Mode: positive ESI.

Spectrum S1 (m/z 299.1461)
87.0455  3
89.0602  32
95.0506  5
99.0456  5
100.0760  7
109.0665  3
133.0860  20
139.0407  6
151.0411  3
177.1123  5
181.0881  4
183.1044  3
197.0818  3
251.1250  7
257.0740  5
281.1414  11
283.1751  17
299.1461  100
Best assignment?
Ion C13H24NaO6+, likely [M+Na]+ of C13H24O6; structure open. A better scan would help confirm this. Eluted at 1.5 min.
Peak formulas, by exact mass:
- 89.0602: C4H9O2+
- 177.1123: C8H17O4+
- 197.0818: C10H13O4+
- 251.1250: C12H20NaO4+
- 299.1461: precursor

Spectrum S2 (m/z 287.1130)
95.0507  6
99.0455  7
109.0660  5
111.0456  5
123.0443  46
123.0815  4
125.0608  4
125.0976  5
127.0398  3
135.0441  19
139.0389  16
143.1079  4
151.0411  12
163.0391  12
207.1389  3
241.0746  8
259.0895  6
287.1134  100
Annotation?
Ion formula probably C13H19O7+. Eluted at 1.5 min.
Peak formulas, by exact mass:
- 123.0443: C7H7O2+
- 125.0608: C7H9O2+
- 127.0398: C6H7O3+
- 135.0441: C8H7O2+
- 139.0389: C7H7O3+
- 287.1134: precursor

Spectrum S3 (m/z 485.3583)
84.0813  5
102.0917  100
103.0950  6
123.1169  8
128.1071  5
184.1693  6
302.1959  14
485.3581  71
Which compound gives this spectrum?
[M+H]+ of C26H48N2O6, probably CC1(C)CC(OC(=O)CCC(=O)OC2CC(C)(C)N(CCO)C(C)(C)C2)CC(C)(C)N1CCO. Class: Piperidines. Eluted at 1.5 min.
Possible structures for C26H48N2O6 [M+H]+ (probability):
- CC1(C)CC(OC(=O)CCC(=O)OC2CC(C)(C)N(CCO)C(C)(C)C2)CC(C)(C)N1CCO: 0.72
- CCON1C(C)(C)CC(OC(=O)CCC(=O)OC2CC(C)(C)N(OCC)C(C)(C)C2)CC1(C)C: 0.04
- none of these: 0.24
Peak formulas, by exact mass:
- 84.0813: C5H10N+ tetrahydropyridinium (piperidine type)
- 102.0917: C5H12NO+
- 123.1169: C9H15+
- 128.1071: C7H14NO+
- 184.1693: C11H22NO+ (*C1CC(C)(C)N(CCO)C(C)(C)C1)
- 302.1959: C15H28NO5+ (*OC(=O)CCC(=O)OC1CC(C)(C)N(CCO)C(C)(C)C1)
- 485.3581: precursor

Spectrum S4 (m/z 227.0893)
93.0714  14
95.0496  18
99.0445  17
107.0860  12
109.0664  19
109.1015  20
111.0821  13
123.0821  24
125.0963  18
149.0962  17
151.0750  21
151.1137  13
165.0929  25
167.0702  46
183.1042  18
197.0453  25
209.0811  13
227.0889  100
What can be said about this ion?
Ion formula C9H16NaO5+; adduct and structure open. Another ion of the same compound would help confirm this. Eluted at 1.6 min.

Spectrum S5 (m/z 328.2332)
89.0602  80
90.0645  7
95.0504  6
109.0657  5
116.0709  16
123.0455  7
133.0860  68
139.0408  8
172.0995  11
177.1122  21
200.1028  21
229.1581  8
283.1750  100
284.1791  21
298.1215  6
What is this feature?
Ion C14H34NO7+, likely [M+NH4]+ of C14H30O7; structure open. Class: Organooxygen compounds. A better scan would help confirm this. Eluted at 1.6 min.
Possible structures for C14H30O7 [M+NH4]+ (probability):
- CCOCCOCCOCCOCCOCCOCCO: 0.31
- CCC(O)COCCOCCOCCOCCOCCO: 0.03
- none of these: 0.66
Peak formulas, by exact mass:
- 89.0602: C4H9O2+
- 109.0657: C7H9O+
- 177.1122: C8H17O4+
- 283.1750: C12H27O7+

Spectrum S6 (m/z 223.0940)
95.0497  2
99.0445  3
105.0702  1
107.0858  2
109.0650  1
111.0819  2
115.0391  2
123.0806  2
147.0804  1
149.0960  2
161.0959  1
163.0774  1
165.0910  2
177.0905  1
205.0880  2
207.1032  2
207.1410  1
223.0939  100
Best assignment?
Ion formula probably C10H16NaO4+. Eluted at 1.6 min.

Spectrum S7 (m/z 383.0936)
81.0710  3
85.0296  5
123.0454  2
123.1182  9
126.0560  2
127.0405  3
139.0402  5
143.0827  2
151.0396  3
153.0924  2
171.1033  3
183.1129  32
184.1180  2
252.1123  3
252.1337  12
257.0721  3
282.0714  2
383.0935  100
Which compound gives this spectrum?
Ion formula probably C15H20NaO10+. A better scan would help confirm this. Eluted at 1.6 min.

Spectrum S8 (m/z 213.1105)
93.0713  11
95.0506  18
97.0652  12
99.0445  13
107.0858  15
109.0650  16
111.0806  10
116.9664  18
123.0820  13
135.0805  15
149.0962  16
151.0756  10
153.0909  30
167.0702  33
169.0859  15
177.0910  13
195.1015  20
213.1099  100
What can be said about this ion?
Ion formula probably C9H18NaO4+. The call may need more than this one scan. Eluted at 1.6 min.

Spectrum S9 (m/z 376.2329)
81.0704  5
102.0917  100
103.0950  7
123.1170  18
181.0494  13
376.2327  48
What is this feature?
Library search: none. Ranked ion formulas (unconfirmed): C18H34NO7+, score 0.80. Assuming C18H34NO7+: peaks explained: 181.0494 C9H9O4+, 123.1170 C9H15+, 81.0704 C6H9+. Eluted at 1.6 min.

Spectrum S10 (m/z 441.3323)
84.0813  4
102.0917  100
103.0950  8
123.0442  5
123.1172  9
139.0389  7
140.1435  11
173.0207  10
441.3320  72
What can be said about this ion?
Ion C24H45N2O5+, likely [M+H]+ of C24H44N2O5; structure open. Class: Piperidines. Eluted at 1.6 min.
Possible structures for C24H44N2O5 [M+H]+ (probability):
- CC1(C)CC(OC(=O)CCC(=O)OC2CC(C)(C)N(CCO)C(C)(C)C2)CC(C)(C)N1 (in silico): 0.16
- none of these: 0.84
Peak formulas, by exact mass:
- 84.0813: C5H10N+
- 102.0917: C5H12NO+
- 123.0442: C7H7O2+
- 123.1172: C9H15+
- 139.0389: C7H7O3+
- 140.1435: C9H18N+
- 441.3320: precursor

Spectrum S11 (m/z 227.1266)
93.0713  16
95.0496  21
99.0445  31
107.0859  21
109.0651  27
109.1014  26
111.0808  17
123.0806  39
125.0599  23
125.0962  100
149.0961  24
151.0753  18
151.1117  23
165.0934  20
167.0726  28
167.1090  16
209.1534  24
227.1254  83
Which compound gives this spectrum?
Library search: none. Ranked ion formulas (unconfirmed): C12H19O4+, score 0.70. Assuming C12H19O4+: assigned ions: 151.1117 C10H15O+, 151.0753 C9H11O2+, 125.0599 C7H9O2+, 111.0808 C7H11O+, 109.1014 C8H13+, 109.0651 C7H9O+, 107.0859 C8H11+, 99.0445 C5H7O2+, 95.0496 C6H7O+. Eluted at 1.7 min.

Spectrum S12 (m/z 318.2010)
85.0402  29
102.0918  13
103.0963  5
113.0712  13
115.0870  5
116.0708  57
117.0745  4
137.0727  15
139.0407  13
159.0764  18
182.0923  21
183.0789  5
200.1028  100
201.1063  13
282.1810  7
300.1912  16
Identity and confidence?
Ion formula probably C14H28N3O5+. Eluted at 1.7 min.
Peak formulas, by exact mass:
- 85.0402: C3H5N2O+
- 102.0918: C5H12NO+
- 113.0712: C5H9N2O+
- 115.0870: C5H11N2O+
- 116.0708: C5H10NO2+
- 159.0764: C6H11N2O3+
- 200.1028: C8H14N3O3+
- 282.1810: C14H24N3O3+
- 300.1912: C14H26N3O4+

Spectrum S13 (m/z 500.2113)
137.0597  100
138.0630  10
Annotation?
Tentatively COc1cc(C(CO)C(O)c2ccc(OC3OC(CO)C(O)C(O)C3O)c(OC)c2)ccc1O or a related isomer (C23H30O11, [M+NH4]+). Eluted at 1.7 min.
Possible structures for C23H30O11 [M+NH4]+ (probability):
- Hovetrichoside A, COc1cc(C(CO)C(OC2OC(CO)C(O)C(O)C2O)c2ccc(O)c(OC)c2)ccc1O: 0.12
- COc1cc(C(CO)C(O)c2ccc(OC3OC(CO)C(O)C(O)C3O)c(OC)c2)ccc1O: 0.11
- none of these: 0.77
Peak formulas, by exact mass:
- 137.0597: C8H9O2+

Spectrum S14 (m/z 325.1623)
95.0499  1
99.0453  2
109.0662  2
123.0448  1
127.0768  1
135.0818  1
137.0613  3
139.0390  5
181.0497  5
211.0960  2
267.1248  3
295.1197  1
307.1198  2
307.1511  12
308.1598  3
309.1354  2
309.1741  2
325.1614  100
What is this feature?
Ion C15H26NaO6+, likely [M+Na]+ of C15H26O6; structure open. Eluted at 1.7 min.

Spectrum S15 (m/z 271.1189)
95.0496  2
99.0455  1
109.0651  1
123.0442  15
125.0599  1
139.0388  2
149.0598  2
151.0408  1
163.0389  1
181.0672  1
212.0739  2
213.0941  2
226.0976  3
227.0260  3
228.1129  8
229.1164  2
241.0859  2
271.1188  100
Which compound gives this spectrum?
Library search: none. Ranked ion formulas (unconfirmed): C14H15N4O2+, score 0.91. The first would be C14H14N4O2 as [M+H]+. Assuming C14H15N4O2+: peaks explained: 228.1129 C13H14N3O+, 226.0976 C13H12N3O+, 149.0598 C9H9O2+, 125.0599 C7H9O2+, 123.0442 C7H7O2+, 109.0651 C7H9O+, 95.0496 C6H7O+. Neutral losses: HNCO to 228.1129, CH3NO to 226.0976. Eluted at 1.7 min.

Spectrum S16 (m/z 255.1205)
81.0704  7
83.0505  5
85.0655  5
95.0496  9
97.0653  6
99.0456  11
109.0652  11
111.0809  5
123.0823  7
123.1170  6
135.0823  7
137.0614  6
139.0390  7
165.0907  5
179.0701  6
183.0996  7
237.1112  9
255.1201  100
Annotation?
Ion formula probably C11H20NaO5+. Another ion of the same compound would help confirm this. Eluted at 1.7 min.

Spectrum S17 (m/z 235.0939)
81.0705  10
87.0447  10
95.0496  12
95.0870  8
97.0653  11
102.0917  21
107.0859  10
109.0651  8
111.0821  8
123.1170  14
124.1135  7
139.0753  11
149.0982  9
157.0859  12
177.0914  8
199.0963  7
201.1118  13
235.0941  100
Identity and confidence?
Ion formula C11H16NaO4+; adduct and structure open. A better scan would help confirm this. Eluted at 1.7 min.

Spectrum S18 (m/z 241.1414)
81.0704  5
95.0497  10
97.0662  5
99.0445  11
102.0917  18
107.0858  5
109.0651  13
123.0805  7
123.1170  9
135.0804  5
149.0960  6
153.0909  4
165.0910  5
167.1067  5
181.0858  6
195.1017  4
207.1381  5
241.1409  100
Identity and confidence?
Ion formula probably C11H22NaO4+. A better scan would help confirm this. Eluted at 1.7 min.
Peak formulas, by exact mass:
- 81.0704: C6H9+
- 95.0497: C6H7O+
- 99.0445: C5H7O2+
- 107.0858: C8H11+
- 109.0651: C7H9O+
- 123.1170: C9H15+
- 153.0909: C9H13O2+
- 167.1067: C10H15O2+
- 241.1409: precursor

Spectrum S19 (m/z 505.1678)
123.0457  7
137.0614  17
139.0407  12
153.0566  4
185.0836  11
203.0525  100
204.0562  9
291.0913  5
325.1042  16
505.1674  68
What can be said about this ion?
Tentatively Hovetrichoside A, COc1cc(C(CO)C(OC2OC(CO)C(O)C(O)C2O)c2ccc(O)c(OC)c2)ccc1O or a related isomer (C23H30O11, [M+Na]+). Class: Stilbenes. Eluted at 1.7 min.
Possible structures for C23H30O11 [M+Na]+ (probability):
- Hovetrichoside A, COc1cc(C(CO)C(OC2OC(CO)C(O)C(O)C2O)c2ccc(O)c(OC)c2)ccc1O: 0.62
- none of these: 0.38
Peak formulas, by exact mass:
- 203.0525: C6H12NaO6+
- 291.0913: C8H19O11+
- 325.1042: C17H18NaO5+
- 505.1674: precursor

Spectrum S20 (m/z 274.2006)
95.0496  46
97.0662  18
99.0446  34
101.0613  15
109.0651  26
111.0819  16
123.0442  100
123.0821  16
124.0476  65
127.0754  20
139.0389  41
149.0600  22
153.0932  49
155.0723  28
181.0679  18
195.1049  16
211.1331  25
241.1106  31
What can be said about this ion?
Ion formula probably C14H28NO4+. A better scan would help confirm this. Eluted at 1.7 min.

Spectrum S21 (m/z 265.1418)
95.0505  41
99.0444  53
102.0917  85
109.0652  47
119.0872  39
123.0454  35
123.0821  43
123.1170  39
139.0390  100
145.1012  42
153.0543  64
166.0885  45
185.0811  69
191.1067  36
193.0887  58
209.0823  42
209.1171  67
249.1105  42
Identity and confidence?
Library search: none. No formula scored well. By mass alone: 145.1012 C11H13+, 139.0390 C7H7O3+, 123.1170 C9H15+, 109.0652 C7H9O+, 102.0917 C5H12NO+, 99.0444 C5H7O2+. Eluted at 1.8 min.

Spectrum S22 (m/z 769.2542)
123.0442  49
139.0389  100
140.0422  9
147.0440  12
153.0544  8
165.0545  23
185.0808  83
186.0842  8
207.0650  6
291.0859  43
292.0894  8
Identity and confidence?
Ion formula probably C35H45O19+. Eluted at 1.8 min.
Peak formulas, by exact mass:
- 123.0442: C7H7O2+
- 139.0389: C7H7O3+
- 147.0440: C9H7O2+
- 153.0544: C8H9O3+
- 165.0545: C9H9O3+
- 185.0808: C9H13O4+
- 207.0650: C11H11O4+
- 291.0859: C15H15O6+

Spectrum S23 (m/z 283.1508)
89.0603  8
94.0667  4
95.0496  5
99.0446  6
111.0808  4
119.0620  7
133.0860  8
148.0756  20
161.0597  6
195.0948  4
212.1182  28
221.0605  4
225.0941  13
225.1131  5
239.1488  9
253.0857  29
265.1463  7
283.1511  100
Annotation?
Ion formula probably C13H24NaO5+. A better scan would help confirm this. Eluted at 1.8 min.

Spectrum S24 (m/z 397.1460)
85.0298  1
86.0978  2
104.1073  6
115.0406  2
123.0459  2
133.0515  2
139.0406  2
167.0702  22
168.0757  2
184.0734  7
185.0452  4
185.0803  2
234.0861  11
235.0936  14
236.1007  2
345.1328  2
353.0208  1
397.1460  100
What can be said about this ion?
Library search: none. No formula scored well. Neutral losses: C6H10O5 to 235.0936. By mass alone: 104.1073 C5H14NO+. Often a marker: 104.1073 (choline); isomers are possible. Eluted at 1.8 min.

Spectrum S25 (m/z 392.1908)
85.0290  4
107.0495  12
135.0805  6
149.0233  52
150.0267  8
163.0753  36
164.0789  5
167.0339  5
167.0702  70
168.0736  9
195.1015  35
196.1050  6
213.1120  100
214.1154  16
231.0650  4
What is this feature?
Tentatively Dihydrosyringin, COc1cc(CCCO)cc(OC)c1OC1OC(CO)C(O)C(O)C1O or a related isomer (C17H26O9, [M+NH4]+). Class: Organooxygen compounds. Eluted at 1.8 min.
Possible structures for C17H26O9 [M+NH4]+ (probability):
- Dihydrosyringin, COc1cc(CCCO)cc(OC)c1OC1OC(CO)C(O)C(O)C1O: 0.62
- none of these: 0.38
Peak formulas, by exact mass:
- 85.0290: C4H5O2+
- 107.0495: C7H7O+
- 149.0233: C8H5O3+
- 163.0753: C10H11O2+
- 167.0339: C8H7O4+
- 167.0702: C9H11O3+
- 195.1015: C11H15O3+
- 213.1120: C11H17O4+

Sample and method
Listed for the study as a whole: Homo sapiens, environmental samples
MS platform: Orbitrap (Q-Exactive)
Study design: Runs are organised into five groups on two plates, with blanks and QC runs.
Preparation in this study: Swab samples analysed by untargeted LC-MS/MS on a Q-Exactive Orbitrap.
Run details: material: swab
MassIVE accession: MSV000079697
